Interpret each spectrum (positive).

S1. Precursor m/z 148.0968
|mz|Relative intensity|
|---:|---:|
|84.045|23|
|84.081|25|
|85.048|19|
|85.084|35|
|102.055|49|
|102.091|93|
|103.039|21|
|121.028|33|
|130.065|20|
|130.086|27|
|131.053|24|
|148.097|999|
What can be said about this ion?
Neutral losses: H2O to 130.086, CH2O2 to 102.091, C2H6O to 102.055, CH2O2 + H2O to 84.081. Fragments with one fitting formula: 130.086 C6H12NO2+, 103.039 C4H7O3+, 102.091 C5H12NO+, 102.055 C4H8NO2+, 84.081 C5H10N+. CE 30.

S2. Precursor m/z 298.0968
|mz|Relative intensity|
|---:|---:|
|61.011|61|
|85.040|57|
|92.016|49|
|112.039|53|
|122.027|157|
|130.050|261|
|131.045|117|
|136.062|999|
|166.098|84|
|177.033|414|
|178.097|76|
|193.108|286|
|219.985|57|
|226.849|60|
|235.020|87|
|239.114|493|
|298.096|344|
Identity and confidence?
Likely 5'-methylthioadenosine, CSCC1OC(n2cnc3c(N)ncnc32)C(O)C1O (C11H15N5O3S, [M+H]+). CE 30.
Annotated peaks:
298.096 precursor
239.114 C10H15N4O3+ (loss of CHNS)
193.108 C9H13N4O+
178.097 C9H12N3O+
177.033 C5H9N2O3S+
166.098 C8H12N3O+
136.062 C5H6N5+ protonated adenine
131.045 C4H7N2O3+
130.050 C5H8NO3+
122.027 C3H8NO2S+
112.039 C5H6NO2+
92.016 C2H6NOS+
85.040 C3H5N2O+
61.011 C2H5S+
Structure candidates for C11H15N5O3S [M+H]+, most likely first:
5'-methylthioadenosine, CSCC1OC(n2cnc3c(N)ncnc32)C(O)C1O 0.75
not listed 0.25

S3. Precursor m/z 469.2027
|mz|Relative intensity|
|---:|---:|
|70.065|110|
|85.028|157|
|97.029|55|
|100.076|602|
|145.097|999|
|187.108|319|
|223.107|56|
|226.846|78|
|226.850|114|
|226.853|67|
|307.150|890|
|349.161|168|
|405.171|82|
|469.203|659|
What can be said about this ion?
C18H33N2O12+; most likely C18H32N2O12 as [M+H]+. No structure assigned. CE 30.
Annotated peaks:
469.203 precursor
405.171 C13H29N2O12+ (loss of C5H4)
349.161 C14H25N2O8+
307.150 C12H23N2O7+
223.107 C11H15N2O3+
187.108 C8H15N2O3+
145.097 C6H13N2O2+
100.076 C5H10NO+
97.029 C5H5O2+
85.028 C4H5O2+
70.065 C4H8N+
Structure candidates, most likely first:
O=C(CN1CCOCC1)NC1OC(CO)C(OC2OC(CO)C(O)C(O)C2O)C(O)C1O as [M+H]+ 0.30
Glucosylgalactosyl hydroxylysine, NCC(CCC(N)C(=O)O)OC1OC(CO)C(O)C(O)C1OC1OC(CO)C(O)C(O)C1O as [M+H-H2O]+ 0.05
not listed 0.65

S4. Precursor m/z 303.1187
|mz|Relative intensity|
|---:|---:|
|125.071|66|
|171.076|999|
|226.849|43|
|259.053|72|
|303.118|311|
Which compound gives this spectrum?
C12H19N2O7+; most likely C12H18N2O7 as [M+H]+. No structure assigned. CE 30.
Annotated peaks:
303.118 precursor
171.076 C7H11N2O3+
125.071 C6H9N2O+
Structure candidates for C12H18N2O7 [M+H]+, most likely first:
Cn1cncc1CC(OC1OCC(O)C(O)C1O)C(=O)O (in silico) 0.12
not listed 0.88

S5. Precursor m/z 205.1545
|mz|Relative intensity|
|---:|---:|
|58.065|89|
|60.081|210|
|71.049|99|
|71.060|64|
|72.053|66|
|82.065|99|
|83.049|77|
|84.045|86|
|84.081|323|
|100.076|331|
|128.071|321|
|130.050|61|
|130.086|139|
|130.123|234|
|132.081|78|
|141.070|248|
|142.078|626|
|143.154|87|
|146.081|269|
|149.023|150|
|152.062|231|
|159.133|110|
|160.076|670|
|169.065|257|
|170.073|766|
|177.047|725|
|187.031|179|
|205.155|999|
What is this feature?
Ion formula probably C9H21N2O3+. This spectrum alone may not be enough to confirm it. CE 30.

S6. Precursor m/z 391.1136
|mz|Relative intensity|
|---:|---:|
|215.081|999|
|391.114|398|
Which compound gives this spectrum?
C18H19N2O8+; most likely C18H18N2O8 as [M+H]+. No structure assigned. CE 30.
Annotated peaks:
391.114 precursor
215.081 C12H11N2O2+

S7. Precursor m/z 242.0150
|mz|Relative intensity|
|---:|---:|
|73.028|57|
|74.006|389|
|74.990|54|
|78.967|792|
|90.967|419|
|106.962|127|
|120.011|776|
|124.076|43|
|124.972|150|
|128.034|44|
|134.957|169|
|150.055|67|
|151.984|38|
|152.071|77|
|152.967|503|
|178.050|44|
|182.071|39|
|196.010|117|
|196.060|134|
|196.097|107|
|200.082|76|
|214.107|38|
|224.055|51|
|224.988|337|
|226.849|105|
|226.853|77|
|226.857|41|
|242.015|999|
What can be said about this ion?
Likely 3-Mercaptolactate-cysteine disulfide, NC(CSSCC(O)C(=O)O)C(=O)O (C6H11NO5S2, [M+H]+). Likely class: Carboxylic acids and derivatives. CE 30.
Annotated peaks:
242.015 precursor
224.988 C6H9O5S2+ (loss of NH3)
196.010 C5H10NO3S2+ (loss of CH2O2)
152.967 C3H5O3S2+ (loss of C3H7NO2)
151.984 C3H6NO2S2+ (loss of C3H6O3)
134.957 C3H3O2S2+
128.034 C5H6NO3+
124.972 C2H5O2S2+
120.011 C3H6NO2S+
106.962 C2H3OS2+
90.967 C2H3S2+
78.967 CH3S2+
74.990 C2H3OS+
74.006 C2H4NS+
73.028 C3H5O2+
Structure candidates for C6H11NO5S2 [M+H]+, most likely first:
3-Mercaptolactate-cysteine disulfide, NC(CSSCC(O)C(=O)O)C(=O)O 0.73
not listed 0.27

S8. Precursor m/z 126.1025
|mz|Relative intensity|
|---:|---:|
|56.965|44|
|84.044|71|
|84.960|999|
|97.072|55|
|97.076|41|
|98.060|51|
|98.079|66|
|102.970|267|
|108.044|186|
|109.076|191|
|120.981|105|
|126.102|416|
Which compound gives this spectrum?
Ion formula C6H12N3+; adduct and structure open. May be an in-source fragment. CE 30.

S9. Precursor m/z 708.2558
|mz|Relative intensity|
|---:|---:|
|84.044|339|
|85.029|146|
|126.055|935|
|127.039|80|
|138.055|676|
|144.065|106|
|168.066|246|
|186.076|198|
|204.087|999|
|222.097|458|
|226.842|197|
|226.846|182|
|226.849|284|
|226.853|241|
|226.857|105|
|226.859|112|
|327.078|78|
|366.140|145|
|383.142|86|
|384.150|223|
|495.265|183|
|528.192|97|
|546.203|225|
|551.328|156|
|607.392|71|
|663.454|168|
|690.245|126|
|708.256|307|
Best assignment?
Tentatively (a-mannosyl)2-b-mannosyl-N-acetylglucosamine, CC(=O)NC1C(O)OC(CO)C(OC2OC(CO)C(O)C(OC3OC(CO)C(O)C(OC4OC(CO)C(O)C(O)C4O)C3O)C2O)C1O or a related isomer (C26H45NO21, [M+H]+). Likely class: Organooxygen compounds. CE 30.
Annotated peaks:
708.256 precursor
690.245 C26H44NO20+ (loss of H2O)
546.203 C20H36NO16+
528.192 C20H34NO15+
384.150 C14H26NO11+
366.140 C14H24NO10+
222.097 C8H16NO6+
204.087 C8H14NO5+
186.076 C8H12NO4+
168.066 C8H10NO3+
144.065 C6H10NO3+
138.055 C7H8NO2+
127.039 C6H7O3+
126.055 C6H8NO2+
85.029 C4H5O2+
84.044 C4H6NO+

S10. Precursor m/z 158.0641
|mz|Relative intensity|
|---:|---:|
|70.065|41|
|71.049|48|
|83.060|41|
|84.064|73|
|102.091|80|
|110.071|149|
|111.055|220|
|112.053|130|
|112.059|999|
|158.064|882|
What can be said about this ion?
Neutral losses: CH2O2 to 112.059. CE 30.

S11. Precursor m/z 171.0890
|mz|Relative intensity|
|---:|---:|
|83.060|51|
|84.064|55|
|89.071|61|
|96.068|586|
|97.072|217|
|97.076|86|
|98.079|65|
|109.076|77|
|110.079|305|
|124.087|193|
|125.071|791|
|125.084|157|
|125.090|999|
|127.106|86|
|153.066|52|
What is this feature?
Neutral losses: CH2O2 to 125.084. Fragments with one fitting formula: 125.071 C6H9N2O+, 124.087 C6H10N3+, 109.076 C6H9N2+, 97.076 C5H9N2+, 89.071 C3H9N2O+, 83.060 C4H7N2+. CE 30.

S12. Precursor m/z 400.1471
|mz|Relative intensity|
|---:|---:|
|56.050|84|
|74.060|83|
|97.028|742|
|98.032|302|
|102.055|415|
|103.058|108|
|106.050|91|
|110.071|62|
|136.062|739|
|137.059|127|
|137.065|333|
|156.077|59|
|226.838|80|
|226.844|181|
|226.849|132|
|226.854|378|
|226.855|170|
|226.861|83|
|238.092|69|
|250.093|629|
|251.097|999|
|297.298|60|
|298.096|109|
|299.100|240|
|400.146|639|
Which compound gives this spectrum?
Ion formula C15H23N6O5S+; adduct and structure open. Likely class: 5'-deoxyribonucleosides. The selected precursor is its M+1 isotope peak. CE 30.

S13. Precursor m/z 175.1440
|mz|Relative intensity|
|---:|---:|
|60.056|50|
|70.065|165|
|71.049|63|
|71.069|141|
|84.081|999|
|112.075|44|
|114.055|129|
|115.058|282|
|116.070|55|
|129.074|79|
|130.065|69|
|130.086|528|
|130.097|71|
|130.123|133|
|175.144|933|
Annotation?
Likely N6,N6-Dimethyllysine, CN(C)CCCCC(N)C(=O)O (C8H18N2O2, [M+H]+). Likely class: Carboxylic acids and derivatives. CE 30.
Annotated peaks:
175.144 precursor
130.123 C7H16NO+ (loss of CH3NO)
130.086 C6H12NO2+ (loss of C2H7N)
116.070 C5H10NO2+ (loss of C3H9N)
112.075 C6H10NO+ (loss of C2H9NO)
84.081 C5H10N+ (loss of C3H9NO2)
71.049 C4H7O+
70.065 C4H8N+
Structure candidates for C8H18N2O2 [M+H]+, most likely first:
N6,N6-Dimethyllysine, CN(C)CCCCC(N)C(=O)O 0.74
not listed 0.26

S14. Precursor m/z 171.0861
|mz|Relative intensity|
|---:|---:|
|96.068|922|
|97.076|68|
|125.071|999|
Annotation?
Fragments with one fitting formula: 125.071 C6H9N2O+, 97.076 C5H9N2+. CE 30.

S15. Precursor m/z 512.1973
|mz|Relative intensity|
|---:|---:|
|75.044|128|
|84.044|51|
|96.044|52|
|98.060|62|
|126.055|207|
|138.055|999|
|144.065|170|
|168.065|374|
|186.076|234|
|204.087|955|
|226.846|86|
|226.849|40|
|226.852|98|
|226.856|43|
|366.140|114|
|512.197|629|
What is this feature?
Tentatively globo-H, CC(=O)NC1C(O)OC(CO)C(O)C1OC1OC(CO)C(O)C(O)C1OC1OC(C)C(O)C(O)C1O or a related isomer (C20H35NO15, [M+H-H2O]+). Likely class: Organooxygen compounds. CE 30.
Annotated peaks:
512.197 precursor
366.140 C14H24NO10+
204.087 C8H14NO5+
186.076 C8H12NO4+
168.065 C8H10NO3+
144.065 C6H10NO3+
138.055 C7H8NO2+
126.055 C6H8NO2+
98.060 C5H8NO+
96.044 C5H6NO+
84.044 C4H6NO+
75.044 C3H7O2+
Structure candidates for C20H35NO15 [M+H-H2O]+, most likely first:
globo-H, CC(=O)NC1C(O)OC(CO)C(O)C1OC1OC(CO)C(O)C(O)C1OC1OC(C)C(O)C(O)C1O 0.31
Glycan Le-X Trisaccharide, CC(=O)NC1C(O)OC(CO)C(OC2OC(CO)C(O)C(O)C2O)C1OC1OC(C)C(O)C(O)C1O 0.08
Glycan Le-A Trisaccharide, CC(=O)NC1C(O)OC(CO)C(OC2OC(C)C(O)C(O)C2O)C1OC1OC(CO)C(O)C(O)C1O 0.06
not listed 0.55

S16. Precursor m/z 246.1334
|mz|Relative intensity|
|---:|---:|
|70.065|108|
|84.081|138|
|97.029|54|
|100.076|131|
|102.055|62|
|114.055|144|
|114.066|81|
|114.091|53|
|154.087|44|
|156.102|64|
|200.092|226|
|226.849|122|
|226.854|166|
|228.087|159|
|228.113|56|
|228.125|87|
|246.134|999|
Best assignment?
C11H20NO5+; most likely C11H19NO5 as [M+H]+. No structure assigned. CE 30.
Annotated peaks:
246.134 precursor
200.092 C9H14NO4+ (loss of C2H6O)
156.102 C8H14NO2+ (loss of C3H6O3)
154.087 C8H12NO2+ (loss of C3H8O3)
114.091 C6H12NO+
114.055 C5H8NO2+
102.055 C4H8NO2+
100.076 C5H10NO+
97.029 C5H5O2+
84.081 C5H10N+
70.065 C4H8N+

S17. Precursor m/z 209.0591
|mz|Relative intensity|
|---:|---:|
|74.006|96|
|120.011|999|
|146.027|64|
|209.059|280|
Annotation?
Likely Lanthionine, NC(CSCC(N)C(=O)O)C(=O)O (C6H12N2O4S, [M+H]+). Likely class: Carboxylic acids and derivatives. CE 30.
Annotated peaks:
209.059 precursor
146.027 C5H8NO2S+ (loss of CH5NO2)
120.011 C3H6NO2S+ (loss of C3H7NO2)
74.006 C2H4NS+
Structure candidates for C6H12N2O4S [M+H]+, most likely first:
Lanthionine, NC(CSCC(N)C(=O)O)C(=O)O 0.77
NC=C(CSCC(N)C(=O)O)OO 0.04
not listed 0.19

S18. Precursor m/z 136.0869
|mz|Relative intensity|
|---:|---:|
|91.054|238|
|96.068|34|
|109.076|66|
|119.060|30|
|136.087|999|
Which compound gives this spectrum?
Ion formula C7H10N3+; adduct and structure open. CE 30.

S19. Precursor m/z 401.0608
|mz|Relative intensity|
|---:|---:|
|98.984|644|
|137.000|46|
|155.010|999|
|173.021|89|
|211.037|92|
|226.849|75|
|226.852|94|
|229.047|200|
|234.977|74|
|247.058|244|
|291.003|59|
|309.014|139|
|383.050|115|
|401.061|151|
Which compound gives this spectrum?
[M+H]+ of C9H22O13P2; best candidate, uncertain: bis(glycerophospho)glycerol, O=P(O)(OCC(O)CO)OCC(O)COP(=O)(O)OCC(O)CO. Likely class: Organic phosphoric acids and derivatives. CE 30.
Annotated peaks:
401.061 precursor
383.050 C9H21O12P2+ (loss of H2O)
309.014 C6H15O10P2+ (loss of C3H8O3)
291.003 C6H13O9P2+
247.058 C6H16O8P+
234.977 C3H9O8P2+
229.047 C6H14O7P+
211.037 C6H12O6P+
173.021 C3H10O6P+
155.010 C3H8O5P+
137.000 C3H6O4P+
98.984 H4O4P+
Structure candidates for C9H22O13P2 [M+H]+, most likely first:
bis(glycerophospho)glycerol, O=P(O)(OCC(O)CO)OCC(O)COP(=O)(O)OCC(O)CO 0.62
O=P(O)(OCC(O)CO)OP(=O)(OCC(O)CO)OCC(O)CO 0.08
not listed 0.30
